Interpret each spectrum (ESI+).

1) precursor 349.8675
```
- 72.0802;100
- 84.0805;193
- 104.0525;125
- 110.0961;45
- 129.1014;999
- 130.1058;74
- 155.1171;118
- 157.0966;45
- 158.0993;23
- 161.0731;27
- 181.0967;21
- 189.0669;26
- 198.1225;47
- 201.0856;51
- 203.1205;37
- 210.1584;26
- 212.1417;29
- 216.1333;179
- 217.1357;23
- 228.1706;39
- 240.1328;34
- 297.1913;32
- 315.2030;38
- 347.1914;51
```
Small ions: 84.0805 C5H10N+, 72.0802 C4H10N+. Often a marker: 84.0805 (lysine or pipecolate immonium); isomers are possible. RT 174 s.

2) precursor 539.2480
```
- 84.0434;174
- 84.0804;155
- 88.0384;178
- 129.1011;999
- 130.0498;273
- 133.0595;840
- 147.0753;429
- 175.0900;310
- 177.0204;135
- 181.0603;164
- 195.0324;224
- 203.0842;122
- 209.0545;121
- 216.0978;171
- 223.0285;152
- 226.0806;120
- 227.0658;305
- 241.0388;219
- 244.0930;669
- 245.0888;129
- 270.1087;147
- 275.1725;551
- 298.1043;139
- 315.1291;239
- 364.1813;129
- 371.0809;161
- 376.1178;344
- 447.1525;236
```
Small ions: 147.0753 C5H11N2O3+, 130.0498 C5H8NO3+, 88.0384 C3H6NO2+, 84.0804 C5H10N+, 84.0434 C4H6NO+. Often a marker: 84.0804 (lysine or pipecolate immonium), 84.0434 (glutamate or glutamine fragment); isomers are possible. RT 176 s.

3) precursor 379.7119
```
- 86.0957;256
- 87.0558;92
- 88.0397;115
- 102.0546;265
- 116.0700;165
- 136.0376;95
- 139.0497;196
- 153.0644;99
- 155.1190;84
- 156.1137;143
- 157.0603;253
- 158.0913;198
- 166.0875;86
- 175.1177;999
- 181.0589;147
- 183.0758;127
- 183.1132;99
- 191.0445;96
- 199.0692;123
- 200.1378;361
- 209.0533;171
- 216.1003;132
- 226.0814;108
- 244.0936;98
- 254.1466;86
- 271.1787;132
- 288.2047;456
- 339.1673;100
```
Small ions: 158.0913 C6H12N3O2+, 116.0700 C5H10NO2+, 102.0546 C4H8NO2+, 88.0397 C3H6NO2+, 87.0558 C3H7N2O+, 86.0957 C5H12N+. Often a marker: 86.0957 (leucine or isoleucine immonium); isomers are possible. RT 178 s.

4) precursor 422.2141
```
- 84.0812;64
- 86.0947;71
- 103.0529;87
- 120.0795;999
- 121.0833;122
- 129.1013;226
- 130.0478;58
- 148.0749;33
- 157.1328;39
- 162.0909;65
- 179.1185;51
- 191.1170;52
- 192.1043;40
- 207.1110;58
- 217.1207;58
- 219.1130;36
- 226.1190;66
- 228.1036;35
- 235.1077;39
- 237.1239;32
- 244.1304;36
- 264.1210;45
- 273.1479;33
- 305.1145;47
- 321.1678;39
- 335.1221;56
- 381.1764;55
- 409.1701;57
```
Small ions: 120.0795 C8H10N+, 103.0529 C8H7+, 84.0812 C5H10N+. Often a marker: 120.0795 (phenylalanine immonium); isomers are possible. RT 187 s.

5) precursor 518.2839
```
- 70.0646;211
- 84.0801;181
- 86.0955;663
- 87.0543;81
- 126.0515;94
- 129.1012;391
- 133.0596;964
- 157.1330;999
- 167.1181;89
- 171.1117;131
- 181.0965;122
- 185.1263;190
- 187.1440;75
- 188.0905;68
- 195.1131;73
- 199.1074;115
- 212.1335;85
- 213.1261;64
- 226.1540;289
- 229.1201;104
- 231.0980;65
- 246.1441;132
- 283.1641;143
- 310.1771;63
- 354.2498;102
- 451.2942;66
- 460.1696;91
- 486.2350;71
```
Small ions: 157.1330 C8H17N2O+, 87.0543 C3H7N2O+, 86.0955 C5H12N+, 84.0801 C5H10N+, 70.0646 C4H8N+. Often a marker: 86.0955 (leucine or isoleucine immonium), 84.0801 (lysine or pipecolate immonium), 70.0646 (proline immonium); isomers are possible. RT 196 s.

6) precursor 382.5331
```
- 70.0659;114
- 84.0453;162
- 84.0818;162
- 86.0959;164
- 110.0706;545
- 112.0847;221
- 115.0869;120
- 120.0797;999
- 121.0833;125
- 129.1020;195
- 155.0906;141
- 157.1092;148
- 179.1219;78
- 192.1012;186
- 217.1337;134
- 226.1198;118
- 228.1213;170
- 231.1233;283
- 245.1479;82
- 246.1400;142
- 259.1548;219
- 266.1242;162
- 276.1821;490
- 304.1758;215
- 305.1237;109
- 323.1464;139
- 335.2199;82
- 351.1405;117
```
Small ions: 129.1020 C6H13N2O+, 120.0797 C8H10N+, 115.0869 C5H11N2O+, 86.0959 C5H12N+. Often a marker: 120.0797 (phenylalanine immonium), 86.0959 (leucine or isoleucine immonium); isomers are possible. RT 211 s.

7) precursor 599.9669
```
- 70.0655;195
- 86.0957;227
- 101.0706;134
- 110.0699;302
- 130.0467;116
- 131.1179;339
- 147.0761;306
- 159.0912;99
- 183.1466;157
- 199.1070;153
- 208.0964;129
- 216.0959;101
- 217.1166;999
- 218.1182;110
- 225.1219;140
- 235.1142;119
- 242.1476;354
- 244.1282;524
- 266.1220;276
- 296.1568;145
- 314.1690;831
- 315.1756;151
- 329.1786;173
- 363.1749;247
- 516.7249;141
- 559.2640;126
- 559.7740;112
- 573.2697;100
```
Small ions: 131.1179 C6H15N2O+, 110.0699 C5H8N3+, 101.0706 C4H9N2O+, 86.0957 C5H12N+, 70.0655 C4H8N+. Often a marker: 110.0699 (histidine immonium), 86.0957 (leucine or isoleucine immonium), 70.0655 (proline immonium); isomers are possible. RT 220 s.

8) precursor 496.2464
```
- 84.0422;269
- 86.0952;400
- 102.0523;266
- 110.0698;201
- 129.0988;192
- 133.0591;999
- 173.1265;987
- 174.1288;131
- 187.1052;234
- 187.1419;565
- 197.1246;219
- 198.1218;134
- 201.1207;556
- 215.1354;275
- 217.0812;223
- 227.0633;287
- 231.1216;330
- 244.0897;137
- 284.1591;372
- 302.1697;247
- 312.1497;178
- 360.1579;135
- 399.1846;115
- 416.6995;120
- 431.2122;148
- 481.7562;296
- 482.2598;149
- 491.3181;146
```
Small ions: 86.0952 C5H12N+. Often a marker: 86.0952 (leucine or isoleucine immonium); isomers are possible. RT 223 s.

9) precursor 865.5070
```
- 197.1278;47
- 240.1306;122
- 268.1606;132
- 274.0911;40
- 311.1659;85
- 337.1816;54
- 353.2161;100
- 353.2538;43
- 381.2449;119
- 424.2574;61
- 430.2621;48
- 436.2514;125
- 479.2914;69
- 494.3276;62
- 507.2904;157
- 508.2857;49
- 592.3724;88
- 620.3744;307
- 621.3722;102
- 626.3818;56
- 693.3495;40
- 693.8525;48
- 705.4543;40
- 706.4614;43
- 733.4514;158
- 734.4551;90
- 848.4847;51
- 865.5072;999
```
Unassigned. RT 227 s.

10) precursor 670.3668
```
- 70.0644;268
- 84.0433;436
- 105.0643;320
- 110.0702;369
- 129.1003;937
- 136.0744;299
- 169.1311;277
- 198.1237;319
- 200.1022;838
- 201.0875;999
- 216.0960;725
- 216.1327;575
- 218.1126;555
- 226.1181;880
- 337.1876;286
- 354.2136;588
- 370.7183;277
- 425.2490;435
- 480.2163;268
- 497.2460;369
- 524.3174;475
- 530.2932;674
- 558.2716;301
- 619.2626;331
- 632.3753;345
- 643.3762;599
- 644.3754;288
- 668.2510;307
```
Small ions: 110.0702 C5H8N3+, 105.0643 C3H9N2O2+, 84.0433 C4H6NO+, 70.0644 C4H8N+. Often a marker: 110.0702 (histidine immonium), 84.0433 (glutamate or glutamine fragment), 70.0644 (proline immonium); isomers are possible. RT 228 s.

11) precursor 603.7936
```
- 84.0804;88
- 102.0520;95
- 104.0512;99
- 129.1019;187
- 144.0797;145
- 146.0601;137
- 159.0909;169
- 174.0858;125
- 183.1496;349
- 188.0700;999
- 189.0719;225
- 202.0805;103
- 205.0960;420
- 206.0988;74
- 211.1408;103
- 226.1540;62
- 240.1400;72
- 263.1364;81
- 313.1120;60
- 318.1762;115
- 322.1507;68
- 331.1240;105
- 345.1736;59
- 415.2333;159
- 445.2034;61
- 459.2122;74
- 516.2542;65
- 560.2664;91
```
Small ions: 174.0858 C6H12N3O3+, 159.0909 C10H11N2+, 144.0797 C10H10N+, 129.1019 C6H13N2O+, 84.0804 C5H10N+. Often a marker: 159.0909 (tryptophan immonium); isomers are possible. RT 245 s.

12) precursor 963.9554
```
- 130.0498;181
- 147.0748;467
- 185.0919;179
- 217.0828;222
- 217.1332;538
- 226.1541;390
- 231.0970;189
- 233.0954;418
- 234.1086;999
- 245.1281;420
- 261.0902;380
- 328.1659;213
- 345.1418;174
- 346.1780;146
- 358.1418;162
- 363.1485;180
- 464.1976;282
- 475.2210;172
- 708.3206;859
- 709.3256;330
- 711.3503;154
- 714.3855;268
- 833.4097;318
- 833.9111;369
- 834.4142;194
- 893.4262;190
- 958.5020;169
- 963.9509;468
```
Small ions: 147.0748 C5H11N2O3+, 130.0498 C5H8NO3+. RT 257 s.

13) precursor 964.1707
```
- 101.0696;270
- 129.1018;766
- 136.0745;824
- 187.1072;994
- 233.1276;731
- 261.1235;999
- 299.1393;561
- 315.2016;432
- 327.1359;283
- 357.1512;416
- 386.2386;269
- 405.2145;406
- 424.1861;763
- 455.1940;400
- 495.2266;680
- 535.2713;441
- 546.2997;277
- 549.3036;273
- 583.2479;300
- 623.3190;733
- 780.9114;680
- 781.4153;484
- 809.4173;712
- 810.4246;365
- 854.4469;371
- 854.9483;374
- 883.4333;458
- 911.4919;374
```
Small ions: 129.1018 C6H13N2O+, 101.0696 C4H9N2O+. RT 262 s.

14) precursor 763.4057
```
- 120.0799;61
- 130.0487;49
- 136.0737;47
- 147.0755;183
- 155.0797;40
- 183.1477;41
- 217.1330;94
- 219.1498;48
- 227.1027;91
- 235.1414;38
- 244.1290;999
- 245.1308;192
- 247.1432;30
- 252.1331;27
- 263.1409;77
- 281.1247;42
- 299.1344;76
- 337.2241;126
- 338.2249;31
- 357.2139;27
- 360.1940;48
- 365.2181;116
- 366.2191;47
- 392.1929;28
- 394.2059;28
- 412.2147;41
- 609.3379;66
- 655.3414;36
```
Small ions: 147.0755 C5H11N2O3+, 120.0799 C8H10N+. RT 268 s.

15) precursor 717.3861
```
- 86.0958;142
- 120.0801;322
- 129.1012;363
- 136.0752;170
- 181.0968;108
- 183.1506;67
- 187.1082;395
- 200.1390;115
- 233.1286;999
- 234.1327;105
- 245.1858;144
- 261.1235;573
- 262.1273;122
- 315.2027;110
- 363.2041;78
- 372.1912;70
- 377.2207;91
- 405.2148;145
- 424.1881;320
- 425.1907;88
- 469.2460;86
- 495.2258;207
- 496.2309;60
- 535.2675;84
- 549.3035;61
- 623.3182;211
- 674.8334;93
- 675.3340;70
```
Small ions: 136.0752 C8H10NO+, 120.0801 C8H10N+, 86.0958 C5H12N+. Often a marker: 136.0752 (tyrosine immonium), 120.0801 (phenylalanine immonium); isomers are possible. RT 274 s.

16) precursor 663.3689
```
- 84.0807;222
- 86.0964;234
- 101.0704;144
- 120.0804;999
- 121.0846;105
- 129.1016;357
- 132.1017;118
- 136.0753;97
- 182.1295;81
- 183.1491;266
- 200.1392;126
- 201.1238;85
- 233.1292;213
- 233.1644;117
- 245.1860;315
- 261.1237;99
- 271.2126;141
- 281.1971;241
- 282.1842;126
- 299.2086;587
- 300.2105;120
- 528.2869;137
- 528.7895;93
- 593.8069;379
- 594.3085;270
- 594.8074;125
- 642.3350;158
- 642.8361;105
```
Small ions: 136.0753 C8H10NO+, 132.1017 C6H14NO2+, 120.0804 C8H10N+, 101.0704 C4H9N2O+, 86.0964 C5H12N+, 84.0807 C5H10N+. Often a marker: 120.0804 (phenylalanine immonium), 86.0964 (leucine or isoleucine immonium), 84.0807 (lysine or pipecolate immonium); isomers are possible. RT 275 s.

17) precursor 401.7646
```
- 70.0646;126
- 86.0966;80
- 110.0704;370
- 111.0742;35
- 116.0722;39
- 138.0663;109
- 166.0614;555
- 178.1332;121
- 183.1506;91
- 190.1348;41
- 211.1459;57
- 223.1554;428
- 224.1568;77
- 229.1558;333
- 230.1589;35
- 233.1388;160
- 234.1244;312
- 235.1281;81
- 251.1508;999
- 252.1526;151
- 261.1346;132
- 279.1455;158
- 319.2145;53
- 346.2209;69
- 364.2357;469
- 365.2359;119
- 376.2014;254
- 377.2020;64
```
Small ions: 110.0704 C5H8N3+, 86.0966 C5H12N+, 70.0646 C4H8N+. Often a marker: 110.0704 (histidine immonium); isomers are possible. RT 276 s.

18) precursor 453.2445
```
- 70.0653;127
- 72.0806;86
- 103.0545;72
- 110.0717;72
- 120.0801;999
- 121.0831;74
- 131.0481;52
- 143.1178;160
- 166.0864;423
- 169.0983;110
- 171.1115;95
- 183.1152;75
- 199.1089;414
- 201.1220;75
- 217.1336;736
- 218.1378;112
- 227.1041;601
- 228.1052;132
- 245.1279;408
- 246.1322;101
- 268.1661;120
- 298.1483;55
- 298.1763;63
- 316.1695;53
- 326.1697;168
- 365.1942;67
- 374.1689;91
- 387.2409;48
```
Small ions: 143.1178 C7H15N2O+, 120.0801 C8H10N+, 103.0545 C8H7+, 72.0806 C4H10N+, 70.0653 C4H8N+. Often a marker: 120.0801 (phenylalanine immonium); isomers are possible. RT 277 s.

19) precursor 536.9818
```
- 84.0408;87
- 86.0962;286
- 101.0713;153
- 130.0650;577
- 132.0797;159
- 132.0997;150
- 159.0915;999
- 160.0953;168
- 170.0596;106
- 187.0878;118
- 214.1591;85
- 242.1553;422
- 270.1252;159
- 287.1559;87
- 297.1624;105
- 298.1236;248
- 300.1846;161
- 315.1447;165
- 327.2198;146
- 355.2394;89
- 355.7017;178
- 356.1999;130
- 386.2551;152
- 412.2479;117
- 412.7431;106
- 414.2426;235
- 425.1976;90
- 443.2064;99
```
Small ions: 132.0797 C9H10N+, 130.0650 C9H8N+, 101.0713 C4H9N2O+, 86.0962 C5H12N+. Often a marker: 130.0650 (indole methylene), 86.0962 (leucine or isoleucine immonium); isomers are possible. RT 279 s.

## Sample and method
Source given for the study: food metagenome
Instrument: maXis
Material: yogurt
Extract: ethanol
Method: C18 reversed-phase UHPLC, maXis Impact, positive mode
Project: Sytem wide MS class 2018 FoodOmics - Full
Keywords: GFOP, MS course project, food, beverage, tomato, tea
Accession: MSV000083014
